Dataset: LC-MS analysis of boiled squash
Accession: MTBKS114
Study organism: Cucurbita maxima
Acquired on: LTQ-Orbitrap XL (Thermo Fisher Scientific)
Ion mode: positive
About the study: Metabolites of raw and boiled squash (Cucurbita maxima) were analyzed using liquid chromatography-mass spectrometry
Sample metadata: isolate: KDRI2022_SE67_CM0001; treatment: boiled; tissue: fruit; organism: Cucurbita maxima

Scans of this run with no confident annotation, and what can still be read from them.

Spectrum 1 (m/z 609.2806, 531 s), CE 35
VERY STRONG (50-100%): 448.194 397.230
STRONG (20-50%): 577.288
MEDIUM (5-20%): 195.029 [C9H7O5+] 365.220 436.198 [C22H30NO8+] 368.272 236.173
WEAK (0-5%): 592.274 434.237 591.325 380.207 224.213 395.247 413.283
Call: Tentatively Reserpine, COC(=O)C1C2CC3c4[nH]c5cc(OC)ccc5c4CCN3CC2CC(OC(=O)c2cc(OC)c(OC)c(OC)c2)C1OC (C33H40N2O9, [M+H]+). A better scan would help confirm this.
Chance of each structure for C33H40N2O9 [M+H]+: Reserpine, COC(=O)C1C2CC3c4[nH]c5cc(OC)ccc5c4CCN3CC2CC(OC(=O)c2cc(OC)c(OC)c(OC)c2)C1OC: 0.51 | Methoserpidine, COC(=O)C1C2CC3c4[nH]c5ccc(OC)cc5c4CCN3CC2CC(OC(=O)c2cc(OC)c(OC)c(OC)c2)C1OC: 0.12 | something else: 0.37

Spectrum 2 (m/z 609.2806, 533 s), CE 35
VERY STRONG (50-100%): 397.256 448.196 [C23H30NO8+]
STRONG (20-50%): 577.255 [C32H37N2O8+]
MEDIUM (5-20%): 195.063 [C5H11N2O6+] 365.254 436.172 368.276 236.200 [C15H26NO+]
WEAK (0-5%): 434.197 592.237 174.132 224.272 591.276 413.235 336.285
Call: Ion formula probably C33H41N2O9+.

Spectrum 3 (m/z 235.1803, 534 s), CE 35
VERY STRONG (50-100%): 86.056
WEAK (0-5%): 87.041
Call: Ion formula probably C14H23N2O+. Some main peaks are unassigned, so the spectrum may be mixed.

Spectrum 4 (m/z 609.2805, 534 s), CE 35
VERY STRONG (50-100%): 397.212 448.237
STRONG (20-50%): 398.345 577.233
MEDIUM (5-20%): 449.320 195.105 436.172 365.251 368.203 [C26H26NO+] 395.233 [C24H31N2O3+] 236.144 [C17H18N+] 578.286
WEAK (0-5%): 366.285 592.253 434.269 174.136 437.321 591.285
Call: Tentatively Reserpine, COC(=O)C1C2CC3c4[nH]c5cc(OC)ccc5c4CCN3CC2CC(OC(=O)c2cc(OC)c(OC)c(OC)c2)C1OC (C33H40N2O9, [M+H]+).
Chance of each structure for C33H40N2O9 [M+H]+: Reserpine, COC(=O)C1C2CC3c4[nH]c5cc(OC)ccc5c4CCN3CC2CC(OC(=O)c2cc(OC)c(OC)c(OC)c2)C1OC: 0.56 | Methoserpidine, COC(=O)C1C2CC3c4[nH]c5ccc(OC)cc5c4CCN3CC2CC(OC(=O)c2cc(OC)c(OC)c(OC)c2)C1OC: 0.06 | something else: 0.38

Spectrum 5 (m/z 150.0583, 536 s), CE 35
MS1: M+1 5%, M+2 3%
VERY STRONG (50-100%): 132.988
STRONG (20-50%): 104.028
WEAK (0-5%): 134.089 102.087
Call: Ion formula probably C5H12NO2S+. A better scan would help confirm this. Some main peaks are unassigned, so the spectrum may be mixed.

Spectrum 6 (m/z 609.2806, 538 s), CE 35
VERY STRONG (50-100%): 397.182 448.233 [C24H34NO7+]
STRONG (20-50%): 577.268 398.265 449.200
MEDIUM (5-20%): 195.104 436.096 365.250 368.167 [C25H22NO2+] 395.268 [C25H35N2O2+] 236.142 [C17H18N+] 578.284
WEAK (0-5%): 366.318 437.206 592.199 174.179 224.188 192.077
Call: Tentatively Reserpine, COC(=O)C1C2CC3c4[nH]c5cc(OC)ccc5c4CCN3CC2CC(OC(=O)c2cc(OC)c(OC)c(OC)c2)C1OC (C33H40N2O9, [M+H]+). A better scan would help confirm this.
Chance of each structure for C33H40N2O9 [M+H]+: Reserpine, COC(=O)C1C2CC3c4[nH]c5cc(OC)ccc5c4CCN3CC2CC(OC(=O)c2cc(OC)c(OC)c(OC)c2)C1OC: 0.52 | Methoserpidine, COC(=O)C1C2CC3c4[nH]c5ccc(OC)cc5c4CCN3CC2CC(OC(=O)c2cc(OC)c(OC)c(OC)c2)C1OC: 0.19 | COc1ccc2c3c([nH]c2c1)C1CC2C(CC(OC(=O)c4cc(OC)c(OC)c(OC)c4)C(OC)C2OC(C)=O)CN1CC3: 0.03 | something else: 0.26

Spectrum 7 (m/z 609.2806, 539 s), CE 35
VERY STRONG (50-100%): 397.227 [C27H29N2O+] 448.179 [C26H26NO6+]
STRONG (20-50%): 577.285 398.338 449.314
MEDIUM (5-20%): 195.092 [C13H11N2+] 365.237 368.165 [C25H22NO2+] 436.273 236.200 [C15H26NO+] 395.237 578.367
WEAK (0-5%): 366.325 174.089 224.160 592.305 434.230 591.268
Call: Tentatively Reserpine, COC(=O)C1C2CC3c4[nH]c5cc(OC)ccc5c4CCN3CC2CC(OC(=O)c2cc(OC)c(OC)c(OC)c2)C1OC (C33H40N2O9, [M+H]+). A better scan would help confirm this.
Chance of each structure for C33H40N2O9 [M+H]+: Reserpine, COC(=O)C1C2CC3c4[nH]c5cc(OC)ccc5c4CCN3CC2CC(OC(=O)c2cc(OC)c(OC)c(OC)c2)C1OC: 0.52 | Methoserpidine, COC(=O)C1C2CC3c4[nH]c5ccc(OC)cc5c4CCN3CC2CC(OC(=O)c2cc(OC)c(OC)c(OC)c2)C1OC: 0.12 | something else: 0.36

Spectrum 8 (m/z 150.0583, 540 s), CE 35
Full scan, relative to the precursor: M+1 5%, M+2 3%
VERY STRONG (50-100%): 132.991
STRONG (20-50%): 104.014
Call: Ion formula probably C5H12NO2S+. A better scan would help confirm this. Some main peaks are unassigned, so the spectrum may be mixed.

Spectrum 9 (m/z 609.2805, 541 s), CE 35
VERY STRONG (50-100%): 397.236 448.193
STRONG (20-50%): 577.284 398.278 449.174
MEDIUM (5-20%): 195.111 365.154 [C14H25N2O9+] 368.231 436.134 395.250 [C28H31N2+] 236.131 578.315
WEAK (0-5%): 396.300 366.250 434.336 592.230 224.216 174.027
Call: Tentatively Reserpine, COC(=O)C1C2CC3c4[nH]c5cc(OC)ccc5c4CCN3CC2CC(OC(=O)c2cc(OC)c(OC)c(OC)c2)C1OC (C33H40N2O9, [M+H]+). A better scan would help confirm this.
Chance of each structure for C33H40N2O9 [M+H]+: Reserpine, COC(=O)C1C2CC3c4[nH]c5cc(OC)ccc5c4CCN3CC2CC(OC(=O)c2cc(OC)c(OC)c(OC)c2)C1OC: 0.51 | Methoserpidine, COC(=O)C1C2CC3c4[nH]c5ccc(OC)cc5c4CCN3CC2CC(OC(=O)c2cc(OC)c(OC)c(OC)c2)C1OC: 0.12 | something else: 0.37

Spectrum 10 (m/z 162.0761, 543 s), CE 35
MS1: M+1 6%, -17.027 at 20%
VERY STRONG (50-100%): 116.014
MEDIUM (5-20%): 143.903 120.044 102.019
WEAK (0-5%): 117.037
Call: The ion is C6H12NO4+. A better scan would help confirm this. Some main peaks are unassigned, so the spectrum may be mixed.

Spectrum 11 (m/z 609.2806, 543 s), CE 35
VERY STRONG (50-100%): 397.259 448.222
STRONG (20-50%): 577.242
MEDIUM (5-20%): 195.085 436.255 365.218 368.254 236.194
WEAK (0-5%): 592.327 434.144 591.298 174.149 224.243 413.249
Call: Ion formula probably C33H41N2O9+. A better scan would help confirm this.

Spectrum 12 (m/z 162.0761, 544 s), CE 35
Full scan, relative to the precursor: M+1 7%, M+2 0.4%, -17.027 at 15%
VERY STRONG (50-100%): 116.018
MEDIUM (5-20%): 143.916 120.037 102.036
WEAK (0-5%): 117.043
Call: The ion is C6H12NO4+. A better scan would help confirm this. Some main peaks are unassigned, so the spectrum may be mixed.

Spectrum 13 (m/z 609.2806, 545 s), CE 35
VERY STRONG (50-100%): 397.245 448.220
STRONG (20-50%): 577.278
MEDIUM (5-20%): 195.099 [C6H15N2O5+] 365.243 [C20H33N2O4+] 436.172 368.214 236.193
WEAK (0-5%): 174.088 592.287 591.174 224.122 192.061 434.344
Call: The ion is C33H41N2O9+. A better scan would help confirm this.

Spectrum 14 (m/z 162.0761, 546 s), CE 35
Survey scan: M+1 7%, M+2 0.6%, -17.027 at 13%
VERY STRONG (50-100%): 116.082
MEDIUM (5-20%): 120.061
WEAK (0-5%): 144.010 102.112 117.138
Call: Ion formula probably C6H12NO4+.

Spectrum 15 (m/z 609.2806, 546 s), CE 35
VERY STRONG (50-100%): 397.205 448.205
STRONG (20-50%): 577.350
MEDIUM (5-20%): 195.148 [C11H19N2O+] 436.131 365.187 368.227 236.151 [C10H22NO5+]
WEAK (0-5%): 224.144 174.198 434.332 591.286 336.151 192.145
Call: Tentatively Reserpine, COC(=O)C1C2CC3c4[nH]c5cc(OC)ccc5c4CCN3CC2CC(OC(=O)c2cc(OC)c(OC)c(OC)c2)C1OC (C33H40N2O9, [M+H]+). A better scan would help confirm this.
Chance of each structure for C33H40N2O9 [M+H]+: Reserpine, COC(=O)C1C2CC3c4[nH]c5cc(OC)ccc5c4CCN3CC2CC(OC(=O)c2cc(OC)c(OC)c(OC)c2)C1OC: 0.58 | Methoserpidine, COC(=O)C1C2CC3c4[nH]c5ccc(OC)cc5c4CCN3CC2CC(OC(=O)c2cc(OC)c(OC)c(OC)c2)C1OC: 0.03 | something else: 0.39

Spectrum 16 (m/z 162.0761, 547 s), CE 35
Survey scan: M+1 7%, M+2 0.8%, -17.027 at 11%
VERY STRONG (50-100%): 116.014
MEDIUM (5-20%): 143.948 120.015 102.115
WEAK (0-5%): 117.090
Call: The ion is C6H12NO4+. A better scan would help confirm this. Some main peaks are unassigned, so the spectrum may be mixed.

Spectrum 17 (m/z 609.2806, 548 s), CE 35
VERY STRONG (50-100%): 397.205 448.246 [C28H34NO4+]
STRONG (20-50%): 577.225
MEDIUM (5-20%): 195.095 365.189 368.188 436.229 236.238 [C16H30N+]
WEAK (0-5%): 434.266 174.170 380.287 336.195 224.195
Call: Ion formula probably C33H41N2O9+.
Chance of each structure for C33H40N2O9 [M+H]+: Reserpine, COC(=O)C1C2CC3c4[nH]c5cc(OC)ccc5c4CCN3CC2CC(OC(=O)c2cc(OC)c(OC)c(OC)c2)C1OC: 0.30 | Methoserpidine, COC(=O)C1C2CC3c4[nH]c5ccc(OC)cc5c4CCN3CC2CC(OC(=O)c2cc(OC)c(OC)c(OC)c2)C1OC: 0.13 | COC(=O)C1=C(OC)C(OC(=O)c2cc(OC)c(OC)c(OC)c2)CC2CN3CCC4c5ccc(OC)cc5NC4C3CC12: 0.04 | something else: 0.53

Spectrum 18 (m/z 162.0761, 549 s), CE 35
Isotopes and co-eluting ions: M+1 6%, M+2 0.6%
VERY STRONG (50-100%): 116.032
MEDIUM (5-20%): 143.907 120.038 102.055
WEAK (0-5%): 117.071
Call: Ion formula probably C6H12NO4+. A better scan would help confirm this. Some main peaks are unassigned, so the spectrum may be mixed.

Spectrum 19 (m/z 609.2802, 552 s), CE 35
VERY STRONG (50-100%): 397.213 448.238
STRONG (20-50%): 398.230 577.289
MEDIUM (5-20%): 449.195 195.104 436.070 365.226 368.153 236.192 395.188 578.382 366.221 [C27H28N+]
WEAK (0-5%): 434.277 174.104 592.209 437.128 196.205
Call: Tentatively Reserpine, COC(=O)C1C2CC3c4[nH]c5cc(OC)ccc5c4CCN3CC2CC(OC(=O)c2cc(OC)c(OC)c(OC)c2)C1OC (C33H40N2O9, [M+H]+).
Chance of each structure for C33H40N2O9 [M+H]+: Reserpine, COC(=O)C1C2CC3c4[nH]c5cc(OC)ccc5c4CCN3CC2CC(OC(=O)c2cc(OC)c(OC)c(OC)c2)C1OC: 0.56 | Methoserpidine, COC(=O)C1C2CC3c4[nH]c5ccc(OC)cc5c4CCN3CC2CC(OC(=O)c2cc(OC)c(OC)c(OC)c2)C1OC: 0.07 | something else: 0.37

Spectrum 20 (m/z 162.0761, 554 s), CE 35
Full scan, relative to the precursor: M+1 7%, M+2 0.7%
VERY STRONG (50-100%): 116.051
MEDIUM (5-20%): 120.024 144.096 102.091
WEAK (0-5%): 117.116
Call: Ion formula probably C6H12NO4+. A better scan would help confirm this. Some main peaks are unassigned, so the spectrum may be mixed.

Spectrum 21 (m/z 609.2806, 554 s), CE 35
VERY STRONG (50-100%): 397.250 448.203
STRONG (20-50%): 577.195
MEDIUM (5-20%): 195.100 [C11H15O3+] 365.236 436.188 368.293 236.145 [C17H18N+]
WEAK (0-5%): 224.140 592.259 434.306 591.242 336.277
Call: Tentatively Reserpine, COC(=O)C1C2CC3c4[nH]c5cc(OC)ccc5c4CCN3CC2CC(OC(=O)c2cc(OC)c(OC)c(OC)c2)C1OC (C33H40N2O9, [M+H]+). A better scan would help confirm this.
Chance of each structure for C33H40N2O9 [M+H]+: Reserpine, COC(=O)C1C2CC3c4[nH]c5cc(OC)ccc5c4CCN3CC2CC(OC(=O)c2cc(OC)c(OC)c(OC)c2)C1OC: 0.58 | something else: 0.42

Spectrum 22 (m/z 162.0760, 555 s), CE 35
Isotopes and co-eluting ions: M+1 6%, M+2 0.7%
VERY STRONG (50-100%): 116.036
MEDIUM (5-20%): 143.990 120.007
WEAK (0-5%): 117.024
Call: Ion formula probably C6H12NO4+. A better scan would help confirm this. Some main peaks are unassigned, so the spectrum may be mixed.

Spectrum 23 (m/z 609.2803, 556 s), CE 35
VERY STRONG (50-100%): 397.219 448.219
STRONG (20-50%): 577.235
MEDIUM (5-20%): 195.126 365.210 436.177 [C25H26NO6+] 368.163 [C25H22NO2+] 236.139
WEAK (0-5%): 592.241 434.297 591.244 174.196 192.214 224.181 348.289 413.286 336.197
Call: The ion is C33H41N2O9+. A better scan would help confirm this.

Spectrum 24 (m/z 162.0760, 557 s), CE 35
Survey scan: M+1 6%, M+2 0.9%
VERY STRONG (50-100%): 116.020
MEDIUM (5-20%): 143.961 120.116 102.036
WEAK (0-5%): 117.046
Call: Ion formula probably C6H12NO4+. A better scan would help confirm this. Some main peaks are unassigned, so the spectrum may be mixed.

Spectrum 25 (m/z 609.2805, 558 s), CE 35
VERY STRONG (50-100%): 397.233 [C20H33N2O6+] 448.233 [C24H34NO7+]
STRONG (20-50%): 577.257 [C32H37N2O8+]
MEDIUM (5-20%): 195.058 365.154 [C14H25N2O9+] 436.068 368.164 [C25H22NO2+] 236.234
WEAK (0-5%): 434.204 591.247 174.079 592.230 348.228 224.109 413.271
Call: Ion formula probably C33H41N2O9+. A better scan would help confirm this.
Chance of each structure for C33H40N2O9 [M+H]+: Reserpine, COC(=O)C1C2CC3c4[nH]c5cc(OC)ccc5c4CCN3CC2CC(OC(=O)c2cc(OC)c(OC)c(OC)c2)C1OC: 0.07 | Methoserpidine, COC(=O)C1C2CC3c4[nH]c5ccc(OC)cc5c4CCN3CC2CC(OC(=O)c2cc(OC)c(OC)c(OC)c2)C1OC: 0.03 | something else: 0.90
